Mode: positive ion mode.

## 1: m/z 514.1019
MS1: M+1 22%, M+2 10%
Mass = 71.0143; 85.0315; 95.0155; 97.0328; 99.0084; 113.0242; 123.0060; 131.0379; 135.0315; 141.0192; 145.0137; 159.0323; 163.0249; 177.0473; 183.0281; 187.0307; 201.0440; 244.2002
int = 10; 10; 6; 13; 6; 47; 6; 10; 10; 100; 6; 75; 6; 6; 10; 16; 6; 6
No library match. No confident formula. Small ions: 113.0242 C5H5O3+, 71.0143 C3H3O2+. RT 445 s.

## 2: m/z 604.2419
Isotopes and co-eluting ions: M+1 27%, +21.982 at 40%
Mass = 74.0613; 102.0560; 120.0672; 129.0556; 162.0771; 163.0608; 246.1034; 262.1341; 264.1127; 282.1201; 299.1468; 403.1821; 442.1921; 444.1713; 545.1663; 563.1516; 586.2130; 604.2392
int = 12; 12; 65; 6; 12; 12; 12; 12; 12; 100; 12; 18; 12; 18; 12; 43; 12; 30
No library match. No confident formula. Losses from the precursor: C6H10O5 to 442.1921. Small ions: 102.0560 C4H8NO2+, 74.0613 C3H8NO+. RT 445 s.

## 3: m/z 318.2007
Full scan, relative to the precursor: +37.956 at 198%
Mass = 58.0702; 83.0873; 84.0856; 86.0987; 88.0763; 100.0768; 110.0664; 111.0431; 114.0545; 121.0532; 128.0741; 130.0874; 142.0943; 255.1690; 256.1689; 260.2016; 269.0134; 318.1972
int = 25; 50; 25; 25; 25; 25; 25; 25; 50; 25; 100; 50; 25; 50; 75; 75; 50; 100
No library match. No confident formula. Small ions: 88.0763 C4H10NO+, 86.0987 C5H12N+, 83.0873 C6H11+. Often a marker: 86.0987 (leucine or isoleucine immonium); isomers are possible. RT 446 s.

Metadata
Source: Haliotis discus hannai
MS platform: ABI Sciex 5600 TripleTOF
Method: positive ion mode, HILIC
Material: hepatopancreas
Treatment: 31 °C acute heat for 3 hours
Acclimation: 30 °C for 62 days
Sample metadata: chromatography: HILIC; Acquity UPLC BEH Amide (100 x 2.1mm, 1.7µm); heat exposure: group H exposure to 31°C for 3hours
Title: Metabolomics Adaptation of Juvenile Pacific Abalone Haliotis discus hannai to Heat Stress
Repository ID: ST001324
